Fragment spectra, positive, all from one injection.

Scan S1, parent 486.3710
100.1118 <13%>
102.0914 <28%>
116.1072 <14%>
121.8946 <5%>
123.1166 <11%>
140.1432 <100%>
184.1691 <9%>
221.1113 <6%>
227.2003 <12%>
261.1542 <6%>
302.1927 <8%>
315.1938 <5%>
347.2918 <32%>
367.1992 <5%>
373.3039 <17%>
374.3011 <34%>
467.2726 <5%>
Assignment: Low-mass fragments fit 140.1432 C9H18N+, 123.1166 C9H15+, 116.1072 C6H14NO+, 102.0914 C5H12NO+, 100.1118 C6H14N+. Formula: undetermined. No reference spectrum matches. Observed at 12.3 min.

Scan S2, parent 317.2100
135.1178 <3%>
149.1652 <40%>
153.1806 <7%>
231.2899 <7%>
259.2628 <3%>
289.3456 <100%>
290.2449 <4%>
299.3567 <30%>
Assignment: Ion formula C20H29O3+; adduct and structure open. A better scan would help confirm this. Much of the strong signal is not assigned to this ion. Observed at 12.3 min.

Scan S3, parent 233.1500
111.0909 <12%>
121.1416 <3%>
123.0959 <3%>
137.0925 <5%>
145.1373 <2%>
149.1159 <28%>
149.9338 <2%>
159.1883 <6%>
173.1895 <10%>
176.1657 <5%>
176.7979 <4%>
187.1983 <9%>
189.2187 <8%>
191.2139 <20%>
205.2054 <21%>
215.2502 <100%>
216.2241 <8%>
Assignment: Tentative composition C13H22NaO2+. Another ion of the same compound would help confirm this. Much of the strong signal is not assigned to this ion. Observed at 12.4 min.

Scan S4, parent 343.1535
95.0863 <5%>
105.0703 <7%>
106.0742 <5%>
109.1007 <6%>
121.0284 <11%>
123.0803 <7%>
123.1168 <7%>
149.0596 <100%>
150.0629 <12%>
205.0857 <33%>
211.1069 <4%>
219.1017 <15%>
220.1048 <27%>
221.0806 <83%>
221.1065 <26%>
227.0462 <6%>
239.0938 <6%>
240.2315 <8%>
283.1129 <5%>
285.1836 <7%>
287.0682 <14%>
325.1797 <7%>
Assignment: Probably not a sample metabolite as such: calcium adduct ion, CaC14H27N2O5+. Observed at 12.4 min.

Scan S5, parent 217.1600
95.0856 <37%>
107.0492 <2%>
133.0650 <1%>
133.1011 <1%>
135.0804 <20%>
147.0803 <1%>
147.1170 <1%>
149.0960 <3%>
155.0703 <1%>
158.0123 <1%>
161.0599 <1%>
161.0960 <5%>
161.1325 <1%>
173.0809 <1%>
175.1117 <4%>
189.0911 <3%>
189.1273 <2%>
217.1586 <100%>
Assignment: Ion C15H21O+, likely [M+H]+ of C15H20O; structure open. Observed at 12.4 min.
Peak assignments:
- 95.0856 C7H11+
- 107.0492 C7H7O+
- 135.0804 C9H11O+
- 149.0960 C10H13O+
- 161.0960 C11H13O+
- 175.1117 C12H15O+
- 189.1273 C13H17O+
- 217.1586 C15H21O+ (precursor)

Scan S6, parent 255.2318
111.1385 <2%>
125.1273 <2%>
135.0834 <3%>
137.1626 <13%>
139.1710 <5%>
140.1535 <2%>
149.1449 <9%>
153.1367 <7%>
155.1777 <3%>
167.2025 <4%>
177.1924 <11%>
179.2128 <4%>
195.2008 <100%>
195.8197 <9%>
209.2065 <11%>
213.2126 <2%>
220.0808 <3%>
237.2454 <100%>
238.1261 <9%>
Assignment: Tentative composition C16H31O2+. A better scan would help confirm this. Much of the strong signal is not assigned to this ion. Observed at 12.5 min.

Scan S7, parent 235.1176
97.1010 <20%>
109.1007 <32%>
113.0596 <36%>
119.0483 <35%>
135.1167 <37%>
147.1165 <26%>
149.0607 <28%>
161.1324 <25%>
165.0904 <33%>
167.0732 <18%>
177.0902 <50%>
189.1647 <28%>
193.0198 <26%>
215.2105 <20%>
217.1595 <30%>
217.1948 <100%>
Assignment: Low-mass fragments fit 97.1010 C7H13+. Formula: undetermined. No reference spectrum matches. Observed at 12.5 min.

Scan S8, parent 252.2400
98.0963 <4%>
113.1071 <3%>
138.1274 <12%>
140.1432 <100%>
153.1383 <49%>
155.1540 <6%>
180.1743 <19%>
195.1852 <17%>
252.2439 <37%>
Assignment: Ion C15H30N3+, likely [M+H]+ of C15H29N3; structure open. Observed at 12.6 min.
Peak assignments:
- 98.0963 C6H12N+
- 138.1274 C9H16N+
- 140.1432 C9H18N+
- 153.1383 C9H17N2+
- 155.1540 C9H19N2+
- 180.1743 C12H22N+
- 195.1852 C12H23N2+
- 252.2439 C15H30N3+ (precursor)

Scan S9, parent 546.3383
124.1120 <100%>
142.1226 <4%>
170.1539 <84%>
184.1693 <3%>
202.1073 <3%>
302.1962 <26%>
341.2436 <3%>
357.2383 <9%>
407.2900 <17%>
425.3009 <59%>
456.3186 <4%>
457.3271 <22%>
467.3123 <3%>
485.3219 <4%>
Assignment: Low-mass fragments fit 124.1120 C8H14N+. Tentative formulas, best first: C29H49NNaO7+ (score 0.16, explains 98%). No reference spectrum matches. Observed at 12.8 min.

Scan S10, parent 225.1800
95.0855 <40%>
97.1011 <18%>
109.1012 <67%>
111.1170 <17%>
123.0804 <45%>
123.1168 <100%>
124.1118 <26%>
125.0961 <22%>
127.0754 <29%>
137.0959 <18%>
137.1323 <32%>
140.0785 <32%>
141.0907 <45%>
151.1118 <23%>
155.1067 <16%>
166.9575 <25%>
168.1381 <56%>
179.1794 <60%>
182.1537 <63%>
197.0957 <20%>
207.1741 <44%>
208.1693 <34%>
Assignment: Formula: undetermined. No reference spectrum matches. Observed at 12.9 min.

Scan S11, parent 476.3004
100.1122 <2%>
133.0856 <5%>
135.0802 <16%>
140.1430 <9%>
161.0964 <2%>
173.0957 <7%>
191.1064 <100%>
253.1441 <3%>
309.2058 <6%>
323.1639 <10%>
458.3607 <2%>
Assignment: Likely CCCCOCCOCC(O)COc1ccc(C(C)(C)c2ccc(OCC3CO3)cc2)cc1 (C27H38O6, [M+NH4]+). Observed at 12.9 min.
Ranked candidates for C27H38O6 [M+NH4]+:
- CCCCOCCOCC(O)COc1ccc(C(C)(C)c2ccc(OCC3CO3)cc2)cc1 0.76
- something else 0.24
Peak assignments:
- 135.0802 C9H11O+
- 173.0957 C12H13O+
- 191.1064 C12H15O2+
- 309.2058 C18H29O4+

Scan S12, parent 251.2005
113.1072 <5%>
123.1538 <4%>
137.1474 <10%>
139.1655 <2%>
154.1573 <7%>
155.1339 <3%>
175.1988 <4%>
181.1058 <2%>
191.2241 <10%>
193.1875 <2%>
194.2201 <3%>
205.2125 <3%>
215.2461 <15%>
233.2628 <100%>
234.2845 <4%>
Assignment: Ion formula C16H27O2+; adduct and structure open. A better scan would help confirm this. Much of the strong signal is not assigned to this ion. Observed at 13.1 min.

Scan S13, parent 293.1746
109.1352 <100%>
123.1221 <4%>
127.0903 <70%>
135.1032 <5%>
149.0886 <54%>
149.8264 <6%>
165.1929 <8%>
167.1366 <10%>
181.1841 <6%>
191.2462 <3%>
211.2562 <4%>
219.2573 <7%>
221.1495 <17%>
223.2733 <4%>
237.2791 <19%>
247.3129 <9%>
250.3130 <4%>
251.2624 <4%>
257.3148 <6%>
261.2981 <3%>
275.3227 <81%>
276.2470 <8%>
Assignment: Ion formula C17H25O4+; adduct and structure open. A better scan would help confirm this. Much of the strong signal is not assigned to this ion. Observed at 13.3 min.

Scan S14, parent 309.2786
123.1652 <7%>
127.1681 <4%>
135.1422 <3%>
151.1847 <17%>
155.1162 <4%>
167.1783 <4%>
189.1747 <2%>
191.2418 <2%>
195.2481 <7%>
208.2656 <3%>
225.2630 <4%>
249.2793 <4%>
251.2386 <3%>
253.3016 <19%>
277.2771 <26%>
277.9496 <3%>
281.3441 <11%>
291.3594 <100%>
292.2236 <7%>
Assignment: Ion formula C20H37O2+; adduct and structure open. A better scan would help confirm this. Much of the strong signal is not assigned to this ion. Observed at 13.4 min.

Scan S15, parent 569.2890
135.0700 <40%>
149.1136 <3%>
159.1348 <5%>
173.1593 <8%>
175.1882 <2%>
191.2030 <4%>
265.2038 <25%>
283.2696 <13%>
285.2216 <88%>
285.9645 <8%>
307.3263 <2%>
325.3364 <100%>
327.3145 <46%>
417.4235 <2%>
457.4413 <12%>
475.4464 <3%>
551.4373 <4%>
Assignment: Tentative composition C36H41O6+. A better scan would help confirm this. Much of the strong signal is not assigned to this ion. Observed at 13.4 min.

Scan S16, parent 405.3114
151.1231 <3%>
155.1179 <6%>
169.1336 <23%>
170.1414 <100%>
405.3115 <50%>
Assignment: Tentative composition C24H41N2O3+. A better scan would help confirm this. Observed at 13.5 min.
Peak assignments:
- 155.1179 C8H15N2O+
- 169.1336 C9H17N2O+
- 405.3115 C24H41N2O3+ (precursor)

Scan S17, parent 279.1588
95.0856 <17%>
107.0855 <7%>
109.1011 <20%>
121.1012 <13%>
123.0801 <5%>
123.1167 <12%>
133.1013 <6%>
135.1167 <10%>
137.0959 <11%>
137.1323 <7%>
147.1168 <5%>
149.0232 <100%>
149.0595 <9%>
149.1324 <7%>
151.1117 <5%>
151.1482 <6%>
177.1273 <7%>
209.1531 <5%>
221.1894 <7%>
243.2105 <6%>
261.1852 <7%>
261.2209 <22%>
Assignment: Ion C16H23O4+, likely [M+H]+ of C16H22O4; structure open. Observed at 13.6 min.
Ranked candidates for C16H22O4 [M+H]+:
- Dibutyl phthalate, CCCCOC(=O)c1ccccc1C(=O)OCCCC 0.20
- Diisobutyl phthalate, CC(C)COC(=O)c1ccccc1C(=O)OCC(C)C 0.11
- MEHP, CCCCC(CC)COC(=O)c1ccccc1C(=O)O 0.06
- Octyl hydrogen phthalate, CCCCCCCCOC(=O)c1ccccc1C(=O)O 0.04
- something else 0.59
Peak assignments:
- 95.0856 C7H11+
- 107.0855 C8H11+
- 109.1011 C8H13+
- 121.1012 C9H13+
- 123.0801 C8H11O+
- 123.1167 C9H15+
- 133.1013 C10H13+
- 135.1167 C10H15+
- 137.0959 C9H13O+
- 137.1323 C10H17+
- 147.1168 C11H15+
- 149.0232 C8H5O3+
- 149.0595 C9H9O2+
- 149.1324 C11H17+
- 151.1117 C10H15O+
- 151.1482 C11H19+
- 177.1273 C12H17O+
- 209.1531 C13H21O2+

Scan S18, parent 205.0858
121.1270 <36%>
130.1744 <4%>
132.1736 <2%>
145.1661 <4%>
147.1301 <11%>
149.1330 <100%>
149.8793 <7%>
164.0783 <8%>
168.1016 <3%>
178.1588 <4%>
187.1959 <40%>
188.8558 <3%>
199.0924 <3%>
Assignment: Ion formula C12H13O3+; adduct and structure open. A better scan would help confirm this. Much of the strong signal is not assigned to this ion. Observed at 13.6 min.

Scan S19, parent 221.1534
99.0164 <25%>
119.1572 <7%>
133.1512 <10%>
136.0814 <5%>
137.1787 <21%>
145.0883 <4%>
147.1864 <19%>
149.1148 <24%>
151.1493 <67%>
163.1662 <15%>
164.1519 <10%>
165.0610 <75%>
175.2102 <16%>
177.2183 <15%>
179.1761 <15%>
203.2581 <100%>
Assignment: Ion formula C14H21O2+; adduct and structure open. A better scan would help confirm this. Much of the strong signal is not assigned to this ion. Observed at 13.7 min.

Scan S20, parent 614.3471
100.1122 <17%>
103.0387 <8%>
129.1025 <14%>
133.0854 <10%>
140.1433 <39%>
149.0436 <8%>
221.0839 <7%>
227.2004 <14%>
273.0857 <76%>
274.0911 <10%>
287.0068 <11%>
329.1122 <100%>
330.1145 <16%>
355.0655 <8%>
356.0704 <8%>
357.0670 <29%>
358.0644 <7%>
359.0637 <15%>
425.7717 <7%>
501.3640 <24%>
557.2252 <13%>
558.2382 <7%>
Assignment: Low-mass fragments fit 140.1433 C9H18N+, 129.1025 C6H13N2O+, 103.0387 C4H7O3+, 100.1122 C6H14N+. Formula: undetermined. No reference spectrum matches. Observed at 13.8 min.

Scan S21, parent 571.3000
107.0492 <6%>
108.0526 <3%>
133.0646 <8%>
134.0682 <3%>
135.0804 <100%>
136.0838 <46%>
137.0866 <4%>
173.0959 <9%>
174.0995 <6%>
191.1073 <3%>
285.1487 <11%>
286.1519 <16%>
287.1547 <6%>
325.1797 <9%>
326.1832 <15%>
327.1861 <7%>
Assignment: Low-mass fragments fit 107.0492 C7H7O+. Tentative formulas, best first: C31H43N2O8+ (score 0.23, explains 92%). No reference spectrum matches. Observed at 13.8 min.

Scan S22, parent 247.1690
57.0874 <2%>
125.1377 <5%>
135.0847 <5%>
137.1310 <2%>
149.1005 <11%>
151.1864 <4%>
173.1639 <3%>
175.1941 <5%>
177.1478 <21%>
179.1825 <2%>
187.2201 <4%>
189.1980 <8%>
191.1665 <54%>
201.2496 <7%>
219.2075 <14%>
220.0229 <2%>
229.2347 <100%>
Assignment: Ion formula C16H23O2+; adduct and structure open. A better scan would help confirm this. Much of the strong signal is not assigned to this ion. Observed at 13.8 min.

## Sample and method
Species: Homo sapiens
Mass spectrometer: LTQ Orbitrap Velos
Material: primary human airway epithelial cells
Method: lipidomics LC-MS/MS positive mode, HSS T3 column, LTQ Orbitrap Velos
Treatment: icMERS-CoV infection
Time: 48 h
Study: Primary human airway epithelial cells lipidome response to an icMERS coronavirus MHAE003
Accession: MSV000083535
